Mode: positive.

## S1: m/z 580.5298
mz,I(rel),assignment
46.0691,5.6,
95.0884,3.8,
105.0731,4.0,
109.1014,4.1,C8H13+
121.1005,4.8,C9H13+
207.2158,5.0,
264.2652,20.6,
272.2637,7.2,
273.2435,5.8,C16H33O3+
276.2701,79.9,C19H34N+
278.2854,15.3,C19H36N+
286.2773,11.8,
290.2905,13.4,
294.2739,14.2,
308.2490,4.6,
308.2701,3.1,
324.2898,6.3,C20H38NO2+
326.2984,4.7,
532.5050,15.1,
544.4890,20.4,C36H64O3+•
544.5208,42.6,
544.5570,10.2,
562.4793,6.2,
562.5178,100.0,C36H68NO3+ loss of H2O
562.5475,15.5,
563.5509,8.3,
563.5894,6.2,
580.5374,4.2,C36H70NO4+ precursor
Annotation: Ion C36H70NO4+, likely [M+H]+ of C36H69NO4; structure open. tR 668 s.

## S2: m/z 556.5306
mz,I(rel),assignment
254.2871,3.4,
266.2852,15.4,C18H36N+
272.2635,5.9,
284.2974,12.3,
520.5059,9.1,C34H66NO2+ loss of 2 H2O
538.5195,100.0,C34H68NO3+ loss of H2O
556.5270,28.8,C34H70NO4+ precursor
Annotation: Likely the lipid Cer 34:0;O3 (C34H69NO4, [M+H]+). tR 682 s.

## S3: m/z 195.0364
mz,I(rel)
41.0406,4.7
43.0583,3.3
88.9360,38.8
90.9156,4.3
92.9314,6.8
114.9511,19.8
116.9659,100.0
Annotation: Likely inorganic or metal-containing ion. tR 680 s.

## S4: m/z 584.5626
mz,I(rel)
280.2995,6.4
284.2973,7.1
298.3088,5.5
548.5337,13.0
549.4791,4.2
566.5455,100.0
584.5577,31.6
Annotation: Tentative composition C36H74NO4+. Another ion of the same compound would help confirm this. tR 674 s.

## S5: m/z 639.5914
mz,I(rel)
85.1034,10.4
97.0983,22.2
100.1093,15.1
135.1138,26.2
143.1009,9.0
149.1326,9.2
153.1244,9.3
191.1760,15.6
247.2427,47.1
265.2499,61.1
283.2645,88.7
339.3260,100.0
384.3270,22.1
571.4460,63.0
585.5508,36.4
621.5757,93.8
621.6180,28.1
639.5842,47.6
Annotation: Tentative composition C40H79O5+. tR 672 s.

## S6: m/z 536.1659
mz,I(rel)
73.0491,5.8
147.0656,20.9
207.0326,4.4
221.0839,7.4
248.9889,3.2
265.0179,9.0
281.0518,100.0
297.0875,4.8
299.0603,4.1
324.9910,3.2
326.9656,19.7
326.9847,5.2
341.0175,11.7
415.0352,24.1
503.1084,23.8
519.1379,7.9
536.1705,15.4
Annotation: Likely siloxane background ion. tR 676 s.

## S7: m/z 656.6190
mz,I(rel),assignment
81.0702,3.9,
83.0893,3.9,
85.1028,5.3,
107.0935,4.5,
111.0868,4.6,
121.1013,4.8,C9H13+
143.1117,10.3,
149.1317,5.3,C11H17+
149.1464,8.8,
153.1307,7.1,
163.1518,5.5,
177.1648,5.7,C13H21+
185.1510,18.6,
199.1681,4.1,C12H23O2+
209.1879,4.2,
213.1811,12.6,
247.2307,4.5,
247.2483,15.8,
247.2558,4.5,
265.2529,53.8,C18H33O+
283.2628,95.5,C18H35O2+
339.3266,84.4,C22H43O2+
358.3083,35.4,
384.3229,5.6,
397.3063,5.7,
621.5788,39.5,C40H77O4+ loss of H2O + NH3
638.5934,14.6,
639.5901,100.0,C40H79O5+ loss of NH3
Annotation: Ion C40H82NO5+, likely [M+NH4]+ of C40H78O5; structure open. tR 672 s.

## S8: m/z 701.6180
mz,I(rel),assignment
355.3007,7.3,C25H39O+
384.3263,50.8,C26H42NO+
401.3524,42.2,C26H45N2O+
665.5964,100.0,C44H77N2O2+ loss of 2 H2O
666.6064,6.8,
683.6077,22.2,C44H79N2O3+ loss of H2O
701.6179,32.8,C44H81N2O4+ precursor
Annotation: Tentatively CCCCCCC(O)CCCCCCCCCCC(=O)NCc1cccc(CNC(=O)CCCCCCCCCCC(O)CCCCCC)c1 or a related isomer (C44H80N2O4, [M+H]+). Class: Fatty Acyls. tR 666 s.
Possible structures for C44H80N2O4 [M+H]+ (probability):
- 0.55 CCCCCCC(O)CCCCCCCCCCC(=O)NCc1cccc(CNC(=O)CCCCCCCCCCC(O)CCCCCC)c1
- 0.05 CCCCCCC(O)CCCCCCCCCCC(=O)NCc1ccc(CNC(=O)CCCCCCCCCCC(O)CCCCCC)cc1
- 0.40 not listed

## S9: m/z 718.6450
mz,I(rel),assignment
355.3002,3.4,
384.3268,38.0,C26H42NO+
401.3523,32.3,C26H45N2O+
665.5969,100.0,C44H77N2O2+ loss of 2 H2O + NH3
683.6041,24.1,C44H79N2O3+ loss of H2O + NH3
701.6160,47.1,C44H81N2O4+ loss of NH3
Annotation: Ion C44H84N3O4+, likely [M+NH4]+ of C44H80N2O4; structure open. tR 681 s.
Possible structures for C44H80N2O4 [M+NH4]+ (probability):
- 0.30 CCCCCCC(O)CCCCCCCCCCC(=O)NCc1cccc(CNC(=O)CCCCCCCCCCC(O)CCCCCC)c1
- 0.08 CCCCCCC(O)CCCCCCCCCCC(=O)NCc1ccc(CNC(=O)CCCCCCCCCCC(O)CCCCCC)cc1
- 0.62 not listed

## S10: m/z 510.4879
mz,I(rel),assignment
55.0595,5.8,
69.0704,9.0,C5H9+
81.0707,10.3,C6H9+
83.0872,17.5,
95.0840,8.8,
97.1038,17.2,
107.0499,16.8,C7H7O+
109.1021,6.3,C8H13+
119.0483,11.8,C8H7O+
121.1007,9.9,C9H13+
123.1194,8.0,
133.0661,18.7,C9H9O+
135.1160,7.7,C10H15+
145.0640,28.9,
147.0811,5.8,C10H11O+
163.0768,27.6,
163.1460,9.2,
177.1654,7.2,C13H21+
181.0854,10.5,
195.0755,8.4,
233.2144,5.5,
233.2260,17.4,C17H29+
248.0802,7.6,
251.2389,31.6,C17H31O+
268.2652,100.0,C17H34NO+
286.2778,38.7,
325.1464,10.9,
343.1492,11.2,
Annotation: Ion C32H64NO3+, likely [M+H]+ of C32H63NO3; structure open. tR 678 s.

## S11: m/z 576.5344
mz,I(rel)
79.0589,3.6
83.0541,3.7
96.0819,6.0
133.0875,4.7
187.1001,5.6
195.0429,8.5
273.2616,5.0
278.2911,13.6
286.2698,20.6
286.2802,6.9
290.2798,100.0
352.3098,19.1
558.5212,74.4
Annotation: Tentative composition C37H70NO3+. A better scan would help confirm this. tR 678 s.

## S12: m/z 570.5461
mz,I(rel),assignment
95.0876,5.8,
107.0498,3.3,
181.0849,5.6,
252.2698,5.9,C17H34N+
266.2851,4.9,C18H36N+
272.2614,6.5,
284.2948,9.3,C18H38NO+
298.3237,3.6,
299.2604,4.0,
313.2747,3.3,
534.5322,16.5,
535.4761,4.8,
535.5182,3.2,
552.5330,100.0,C35H70NO3+ loss of H2O
Annotation: Likely the lipid Cer 35:0;O3 (C35H71NO4, [M+H]+). tR 679 s.

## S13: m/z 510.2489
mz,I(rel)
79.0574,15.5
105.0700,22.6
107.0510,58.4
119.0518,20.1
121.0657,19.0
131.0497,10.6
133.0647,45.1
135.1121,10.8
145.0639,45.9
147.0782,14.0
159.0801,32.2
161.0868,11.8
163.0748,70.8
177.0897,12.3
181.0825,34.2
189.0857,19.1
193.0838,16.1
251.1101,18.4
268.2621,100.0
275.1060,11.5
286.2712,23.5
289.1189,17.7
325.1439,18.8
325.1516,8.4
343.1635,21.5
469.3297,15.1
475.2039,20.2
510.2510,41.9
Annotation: Tentative composition C29H36NO7+. Another ion of the same compound would help confirm this. tR 681 s.

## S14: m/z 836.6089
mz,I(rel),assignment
95.0880,5.6,
127.0410,12.1,
136.1118,11.7,
145.0488,7.4,C6H9O4+
145.0540,4.3,
239.2375,33.8,C16H31O+
257.2521,8.1,
383.2712,26.7,C29H35+
383.2870,22.5,
384.3154,10.6,
384.3409,11.3,C27H44O+•
385.3278,4.2,
401.2900,100.0,C22H41O6+
401.3643,19.4,C24H49O4+
608.5141,5.3,C33H70NO8+
621.5592,7.2,C43H73O2+
639.5355,25.4,C42H71O4+
665.5681,10.2,C41H77O6+
665.5925,49.8,
683.5990,13.1,
701.5951,3.8,
701.6171,29.5,
701.6747,14.3,
751.6013,3.9,
765.5278,4.0,
783.5621,24.1,C44H79O11+ loss of 2 H2O + NH3
801.5668,23.4,C44H81O12+ loss of H2O + NH3
836.5978,75.8,
Annotation: Tentative composition C44H86NO13+. tR 669 s.

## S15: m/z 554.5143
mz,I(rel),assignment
67.0598,3.1,
80.0520,6.7,
109.1057,3.0,
252.2700,21.1,C17H34N+
252.2903,3.5,
264.2701,100.0,C18H34N+
265.2493,3.6,
282.2820,7.3,
298.2693,4.4,
490.4831,3.6,
506.4975,21.1,C33H64NO2+ loss of CH4O2
507.4906,3.3,
518.4855,38.3,
518.5195,7.9,
536.5026,61.8,C34H66NO3+ loss of H2O
554.5165,4.3,C34H68NO4+ precursor
Annotation: Ion C34H68NO4+, likely [M+H]+ of C34H67NO4; structure open. A better scan would help confirm this. tR 668 s.

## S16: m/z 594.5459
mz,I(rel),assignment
96.0809,3.9,
107.0879,3.1,
119.0901,3.3,
135.1167,5.3,C10H15+
147.1216,5.5,
233.2327,3.1,
261.2521,3.2,
273.2589,23.6,C20H33+
286.2787,20.4,
290.2863,82.0,C20H36N+
308.2993,13.2,
352.3204,3.8,
355.3785,3.8,
364.3117,3.4,
382.3308,20.6,C23H44NO3+
546.5514,7.0,
558.5231,24.8,C37H68NO2+ loss of 2 H2O
558.5467,13.7,
576.5346,100.0,C37H70NO3+ loss of H2O
594.5419,6.7,C37H72NO4+ precursor
Annotation: Likely the lipid Cer 37:2;O3 (C37H71NO4, [M+H]+). tR 678 s.

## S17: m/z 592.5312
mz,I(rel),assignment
89.0606,4.4,
94.0642,3.4,
95.0834,3.4,
96.0762,6.8,
97.0999,4.6,
147.1204,4.2,
259.2436,3.7,
276.2648,42.5,
277.2608,5.8,
280.2645,35.0,C18H34NO+
280.2812,5.8,
294.2777,8.0,C19H36NO+
304.2588,13.2,
304.2863,6.1,C17H38NO3+
305.2665,4.1,
324.2843,10.5,
346.3195,8.7,
376.3230,17.9,C24H42NO2+
388.3632,10.3,
389.3664,6.9,
510.5084,10.5,
526.4882,26.5,
538.4990,27.0,C37H64NO+ loss of 3 H2O
538.5204,20.1,C34H68NO3+ loss of C3H2O
556.4946,57.4,
569.4826,11.1,
574.5200,100.0,C37H68NO3+ loss of H2O
592.5349,12.7,C37H70NO4+ precursor
Annotation: Likely the lipid Cer 37:3;O3 (C37H69NO4, [M+H]+). A better scan would help confirm this. tR 673 s.

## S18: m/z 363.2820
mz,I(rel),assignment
143.0782,2.1,
144.0821,2.4,C10H10N+
146.0950,9.7,
155.0685,2.7,
162.1210,1.8,
170.0940,4.9,
171.1074,6.0,
173.0822,2.5,
176.1406,4.0,
186.1284,42.7,C13H16N+
188.1424,3.9,C13H18N+
218.1107,1.7,
251.0450,1.8,
333.2346,2.1,C23H29N2+ loss of C2H6
346.1599,12.7,
363.2773,100.0,C25H35N2+ precursor
Annotation: Tentatively Bis(2,6-diisopropylphenyl)carbodiimide, CC(C)c1cccc(C(C)C)c1N=C=Nc1c(C(C)C)cccc1C(C)C (C25H34N2, [M+H]+). A better scan would help confirm this. tR 674 s.
Possible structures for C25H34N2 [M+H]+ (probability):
- 0.55 Bis(2,6-diisopropylphenyl)carbodiimide, CC(C)c1cccc(C(C)C)c1N=C=Nc1c(C(C)C)cccc1C(C)C
- 0.04 N,N'-bis[2,3-di(propan-2-yl)phenyl]methanediimine, CC(C)c1cccc(N=C=Nc2cccc(C(C)C)c2C(C)C)c1C(C)C
- 0.03 N,N'-bis[2,4-di(propan-2-yl)phenyl]methanediimine, CC(C)c1ccc(N=C=Nc2ccc(C(C)C)cc2C(C)C)c(C(C)C)c1
- 0.38 not listed

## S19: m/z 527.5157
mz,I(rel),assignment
69.0724,3.5,
81.0683,5.7,
95.0850,5.7,C7H11+
97.1034,6.6,
107.0842,5.2,
121.1025,5.0,C9H13+
123.1188,7.0,
125.1321,5.6,C9H17+
135.1199,5.8,
146.1057,4.0,
149.1333,7.2,C11H17+
153.1316,5.2,
165.1676,4.3,
186.1382,6.8,
233.2288,5.1,
251.2364,21.2,C17H31O+
268.2650,100.0,C17H34NO+
284.2973,4.3,C18H38NO+
286.2758,34.2,C17H36NO2+
298.2715,9.4,
299.2807,18.8,
509.4701,5.7,
509.5259,14.2,
510.4935,32.1,
511.3752,5.7,
527.5167,17.3,C32H67N2O3+ precursor
Annotation: Tentative composition C32H67N2O3+. A better scan would help confirm this. tR 677 s.

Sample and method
MS platform: TripleTOF 5600
Method: positive mode, TripleTOF 5600
Run type: pooled QC
Dataset: Nitrogen deposition soil samples
